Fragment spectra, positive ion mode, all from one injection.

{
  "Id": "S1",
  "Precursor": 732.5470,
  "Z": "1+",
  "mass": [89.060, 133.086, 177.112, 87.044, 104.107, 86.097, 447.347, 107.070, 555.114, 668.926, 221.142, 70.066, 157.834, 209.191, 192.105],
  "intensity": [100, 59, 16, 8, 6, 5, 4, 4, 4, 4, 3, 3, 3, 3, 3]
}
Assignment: Tentatively CCCCCCCCCCCCOCCOCCOCCOCCOCCOCCOCCOCCOCCOCCOCCOCCO or a related isomer (C36H74O13, [M+NH4]+). Class: Organooxygen compounds. Confidence 0.57. RT = 6.8 min.
Candidates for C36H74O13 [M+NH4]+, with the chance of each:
  CCCCCCCCCCCCOCCOCCOCCOCCOCCOCCOCCOCCOCCOCCOCCOCCO: 0.57
  CCCCCCCCCCCCC(O)COCCOCCOCCOCCOCCOCCOCCOCCOCCOCCOCCO: 0.03
  other: 0.40
Peak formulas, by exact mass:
  87.044: C4H7O2+
  89.060: C4H9O2+
  133.086: C6H13O3+
  177.112: C8H17O4+

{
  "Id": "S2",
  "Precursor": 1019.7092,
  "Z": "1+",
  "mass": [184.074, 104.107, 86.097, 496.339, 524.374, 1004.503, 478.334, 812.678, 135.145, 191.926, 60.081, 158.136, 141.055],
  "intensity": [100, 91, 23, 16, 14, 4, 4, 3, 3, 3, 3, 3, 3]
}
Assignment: Small ions: 104.107 C5H14NO+, 86.097 C5H12N+. Commonly read as 104.107 (choline), though other structures fit. No confident formula. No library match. RT = 6.8 min

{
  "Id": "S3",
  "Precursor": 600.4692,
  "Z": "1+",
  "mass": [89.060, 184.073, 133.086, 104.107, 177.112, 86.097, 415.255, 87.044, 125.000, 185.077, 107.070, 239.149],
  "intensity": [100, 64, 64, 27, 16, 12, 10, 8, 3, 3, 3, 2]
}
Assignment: Small ions: 133.086 C6H13O3+, 104.107 C5H14NO+, 89.060 C4H9O2+, 87.044 C4H7O2+, 86.097 C5H12N+. Commonly read as 133.086 (polyethylene glycol unit), 104.107 (choline), 89.060 (polyethylene glycol unit), though other structures fit. No confident formula. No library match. RT = 6.9 min

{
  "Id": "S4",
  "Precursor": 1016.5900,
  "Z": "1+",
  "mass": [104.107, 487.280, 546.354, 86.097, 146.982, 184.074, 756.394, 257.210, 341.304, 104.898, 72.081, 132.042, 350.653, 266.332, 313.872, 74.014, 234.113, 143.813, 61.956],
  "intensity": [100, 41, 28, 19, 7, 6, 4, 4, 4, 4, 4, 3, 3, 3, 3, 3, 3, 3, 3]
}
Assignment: Small ions: 104.107 C5H14NO+, 86.097 C5H12N+. Commonly read as 104.107 (choline), though other structures fit. No confident formula. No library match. RT = 6.8 min

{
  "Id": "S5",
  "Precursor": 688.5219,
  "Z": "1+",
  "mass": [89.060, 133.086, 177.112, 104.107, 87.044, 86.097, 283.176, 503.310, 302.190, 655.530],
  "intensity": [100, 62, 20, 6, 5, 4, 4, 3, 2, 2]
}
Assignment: C34H74NO12+; most likely C34H70O12 as [M+NH4]+. No structure assigned. Class: Organooxygen compounds. Confidence 0.87. RT = 6.8 min.
Candidates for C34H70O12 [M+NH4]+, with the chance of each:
  CCCCCCCCCCCCOCCOCCOCCOCCOCCOCCOCCOCCOCCOCCOCCO: 0.36
  CCCCCCCCCCC(C)OCCOCCOCCOCCOCCOCCOCCOCCOCCOCCOCCO (in silico): 0.04
  other: 0.60
Peak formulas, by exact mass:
  87.044: C4H7O2+
  89.060: C4H9O2+
  133.086: C6H13O3+
  177.112: C8H17O4+

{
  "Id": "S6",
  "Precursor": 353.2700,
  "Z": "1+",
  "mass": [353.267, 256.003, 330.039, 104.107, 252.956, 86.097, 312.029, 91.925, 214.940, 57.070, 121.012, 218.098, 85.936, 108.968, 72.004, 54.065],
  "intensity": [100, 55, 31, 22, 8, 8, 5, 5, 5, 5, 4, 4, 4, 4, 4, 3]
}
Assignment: Small ions: 104.107 C5H14NO+, 86.097 C5H12N+, 57.070 C4H9+. Commonly read as 104.107 (choline), though other structures fit. No confident formula. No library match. RT = 6.8 min

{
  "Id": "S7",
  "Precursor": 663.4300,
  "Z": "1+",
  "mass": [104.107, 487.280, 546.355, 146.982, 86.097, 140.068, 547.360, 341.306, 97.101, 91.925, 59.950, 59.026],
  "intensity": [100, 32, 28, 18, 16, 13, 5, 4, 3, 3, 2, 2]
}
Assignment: Ion formula probably C31H65N2NaO9P+. This ion alone may not settle the call. Confidence 0.65. RT = 6.8 min.
Peak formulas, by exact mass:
  86.097: C5H12N+
  104.107: C5H14NO+
  140.068: C5H11NNaO2+
  146.982: C2H5NaO4P+

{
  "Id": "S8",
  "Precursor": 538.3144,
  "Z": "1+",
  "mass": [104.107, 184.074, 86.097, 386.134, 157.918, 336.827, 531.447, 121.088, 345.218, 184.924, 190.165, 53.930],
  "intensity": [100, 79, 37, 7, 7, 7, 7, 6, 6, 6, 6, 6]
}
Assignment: Tentatively the lipid PC 17:1;O (C25H48NO9P, [M+H]+). Confidence 0.53. RT = 6.9 min.
Peak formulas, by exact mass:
  86.097: C5H12N+
  104.107: C5H14NO+
  184.074: C5H15NO4P+
  345.218: C18H34O4P+

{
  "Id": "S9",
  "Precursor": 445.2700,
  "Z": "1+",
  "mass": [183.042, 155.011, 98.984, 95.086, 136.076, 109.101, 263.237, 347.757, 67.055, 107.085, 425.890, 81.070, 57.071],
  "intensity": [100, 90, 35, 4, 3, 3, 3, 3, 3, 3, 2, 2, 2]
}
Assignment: Candidate ion formulas, none certain: C23H42O6P+ (score 0.20, explains 85%). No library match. RT = 6.9 min

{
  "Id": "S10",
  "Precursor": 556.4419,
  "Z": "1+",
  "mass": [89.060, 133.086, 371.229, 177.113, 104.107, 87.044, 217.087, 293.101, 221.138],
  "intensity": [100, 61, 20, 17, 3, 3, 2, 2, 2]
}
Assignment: Likely Octaethylene glycol monododecyl ether, CCCCCCCCCCCCOCCOCCOCCOCCOCCOCCOCCOCCO or a close isomer (C28H58O9, [M+NH4]+). Class: Organooxygen compounds. Confidence 0.74. RT = 6.9 min.
Candidates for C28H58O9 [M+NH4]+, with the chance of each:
  Octaethylene glycol monododecyl ether, CCCCCCCCCCCCOCCOCCOCCOCCOCCOCCOCCOCCO: 0.74
  other: 0.26
Peak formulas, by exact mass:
  89.060: C4H9O2+
  133.086: C6H13O3+
  177.113: C8H17O4+
  371.229: C16H35O9+

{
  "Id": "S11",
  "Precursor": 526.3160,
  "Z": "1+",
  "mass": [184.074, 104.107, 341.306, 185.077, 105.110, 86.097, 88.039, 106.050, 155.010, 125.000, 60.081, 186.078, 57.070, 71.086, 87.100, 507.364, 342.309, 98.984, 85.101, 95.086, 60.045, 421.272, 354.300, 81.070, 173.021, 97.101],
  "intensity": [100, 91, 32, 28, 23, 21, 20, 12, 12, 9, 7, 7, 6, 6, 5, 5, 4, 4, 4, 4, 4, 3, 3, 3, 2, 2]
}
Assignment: Tentatively the lipid LPS 18:0 (C24H48NO9P, [M+H]+). Confidence 0.67. RT = 6.9 min.
Peak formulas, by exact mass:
  57.070: C4H9+
  60.081: C3H10N+
  71.086: C5H11+
  85.101: C6H13+
  86.097: C5H12N+
  88.039: C3H6NO2+
  98.984: H4O4P+
  104.107: C5H14NO+
  106.050: C3H8NO3+
  125.000: C2H6O4P+
  155.010: C3H8O5P+
  184.074: C5H15NO4P+
  341.306: C21H41O3+

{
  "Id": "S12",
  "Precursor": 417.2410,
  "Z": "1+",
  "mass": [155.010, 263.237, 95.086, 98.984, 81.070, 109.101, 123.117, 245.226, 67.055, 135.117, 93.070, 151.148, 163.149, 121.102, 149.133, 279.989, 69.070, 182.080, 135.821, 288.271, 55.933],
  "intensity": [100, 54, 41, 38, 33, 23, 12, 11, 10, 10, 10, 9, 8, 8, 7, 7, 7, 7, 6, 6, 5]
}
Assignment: Ion formula probably C21H38O6P+. Confidence 0.64. RT = 6.9 min.
Candidates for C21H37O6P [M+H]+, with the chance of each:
  CPA(18:2(9Z,12Z)/0:0), CCCCCC=CCC=CCCCCCCCC(=O)OCC1COP(=O)(O)O1: 0.43
  other: 0.57
Peak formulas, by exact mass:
  67.055: C5H7+
  69.070: C5H9+
  81.070: C6H9+
  93.070: C7H9+
  95.086: C7H11+
  98.984: H4O4P+
  109.101: C8H13+
  121.102: C9H13+
  123.117: C9H15+
  135.117: C10H15+
  149.133: C11H17+
  151.148: C11H19+
  155.010: C3H8O5P+
  163.149: C12H19+
  245.226: C18H29+
  263.237: C18H31O+

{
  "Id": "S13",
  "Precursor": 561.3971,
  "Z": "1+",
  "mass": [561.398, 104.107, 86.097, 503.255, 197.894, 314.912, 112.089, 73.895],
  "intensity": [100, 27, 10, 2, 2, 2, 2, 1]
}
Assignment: Small ions: 104.107 C5H14NO+, 86.097 C5H12N+. Commonly read as 104.107 (choline), 86.097 (leucine or isoleucine immonium), though other structures fit. No confident formula. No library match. RT = 6.9 min

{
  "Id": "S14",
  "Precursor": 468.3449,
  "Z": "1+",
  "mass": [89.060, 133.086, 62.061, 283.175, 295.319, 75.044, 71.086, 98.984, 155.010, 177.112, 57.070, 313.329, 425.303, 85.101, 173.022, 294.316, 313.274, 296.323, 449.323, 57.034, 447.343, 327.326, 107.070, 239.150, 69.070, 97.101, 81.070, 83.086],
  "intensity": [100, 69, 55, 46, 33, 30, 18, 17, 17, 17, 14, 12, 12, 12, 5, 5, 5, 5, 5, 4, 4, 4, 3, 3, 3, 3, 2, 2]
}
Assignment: Tentatively the lipid LPE O-18:0 (C23H50NO6P, [M+H]+). Confidence 0.58. RT = 6.9 min.
Peak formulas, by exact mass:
  57.034: C3H5O+
  57.070: C4H9+
  62.061: C2H8NO+
  71.086: C5H11+
  75.044: C3H7O2+
  85.101: C6H13+
  98.984: H4O4P+
  155.010: C3H8O5P+
  173.022: C3H10O6P+
  294.316: C20H40N+
  313.274: C19H37O3+
  327.326: C21H43O2+
  425.303: C21H46O6P+ loss of C2H5N

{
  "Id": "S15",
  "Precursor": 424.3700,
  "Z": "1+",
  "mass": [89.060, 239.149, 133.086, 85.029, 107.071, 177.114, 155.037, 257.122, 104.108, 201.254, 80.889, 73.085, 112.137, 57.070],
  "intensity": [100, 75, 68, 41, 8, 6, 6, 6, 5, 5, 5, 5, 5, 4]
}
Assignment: Small ions: 133.086 C6H13O3+, 107.071 C4H11O3+, 104.108 C5H14NO+, 89.060 C4H9O2+, 85.029 C4H5O2+. Commonly read as 133.086 (polyethylene glycol unit), 89.060 (polyethylene glycol unit), though other structures fit. No confident formula. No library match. RT = 6.9 min

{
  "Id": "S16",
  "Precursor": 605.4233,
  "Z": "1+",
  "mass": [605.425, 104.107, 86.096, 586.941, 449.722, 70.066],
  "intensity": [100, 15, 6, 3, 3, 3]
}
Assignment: Ion formula probably C35H58N4NaOS+. This scan alone may not settle the call. Confidence 0.72. RT = 6.9 min.
Peak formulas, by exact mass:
  70.066: C4H8N+
  86.096: C5H12N+
  104.107: C5H14NO+
  605.425: C35H58N4NaOS+ precursor

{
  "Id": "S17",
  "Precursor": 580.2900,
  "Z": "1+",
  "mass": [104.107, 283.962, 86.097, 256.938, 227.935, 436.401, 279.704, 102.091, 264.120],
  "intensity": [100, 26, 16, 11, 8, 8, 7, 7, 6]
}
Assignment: Small ions: 104.107 C5H14NO+, 102.091 C5H12NO+, 86.097 C5H12N+. Commonly read as 104.107 (choline), 86.097 (leucine or isoleucine immonium), though other structures fit. No confident formula. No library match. RT = 6.8 min

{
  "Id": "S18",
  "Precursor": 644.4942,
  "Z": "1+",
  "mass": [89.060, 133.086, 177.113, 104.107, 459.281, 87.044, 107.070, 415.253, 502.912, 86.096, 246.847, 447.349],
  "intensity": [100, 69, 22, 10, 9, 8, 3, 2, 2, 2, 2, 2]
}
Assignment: C32H70NO11+; most likely C32H66O11 as [M+NH4]+. No structure assigned. Class: Organooxygen compounds. Confidence 0.89. RT = 6.9 min.
Candidates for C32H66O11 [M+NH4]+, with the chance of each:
  CCCCCCCCCCCCOCCOCCOCCOCCOCCOCCOCCOCCOCCOCCO: 0.37
  CC(C)CC(C)CC(CC(C)C)OCCOCCOCCOCCOCCOCCOCCOCCOCCOCCO: 0.06
  CCCCCCCCCCC(C)OCCOCCOCCOCCOCCOCCOCCOCCOCCOCCO (in silico): 0.04
  other: 0.53
Peak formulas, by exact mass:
  87.044: C4H7O2+
  89.060: C4H9O2+
  133.086: C6H13O3+
  177.113: C8H17O4+
  459.281: C20H43O11+

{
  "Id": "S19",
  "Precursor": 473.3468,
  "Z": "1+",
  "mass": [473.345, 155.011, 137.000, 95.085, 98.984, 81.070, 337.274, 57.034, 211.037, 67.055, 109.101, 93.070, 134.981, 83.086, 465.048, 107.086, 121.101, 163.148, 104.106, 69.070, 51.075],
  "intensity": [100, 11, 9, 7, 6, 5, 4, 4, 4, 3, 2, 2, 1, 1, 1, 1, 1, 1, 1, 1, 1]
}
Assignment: Small ions: 163.148 C12H19+, 121.101 C9H13+, 109.101 C8H13+, 107.086 C8H11+, 95.085 C7H11+, 93.070 C7H9+, 83.086 C6H11+, 81.070 C6H9+, 69.070 C5H9+, 67.055 C5H7+, 57.034 C3H5O+. No confident formula. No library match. RT = 6.9 min

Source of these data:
Source: Mus musculus
Acquired on: Q Exactive
Extract: methanol-water (1:1)
Method: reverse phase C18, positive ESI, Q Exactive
Material: duodenum
Dataset: ABX 3D Mouse Plates 1-16
Repository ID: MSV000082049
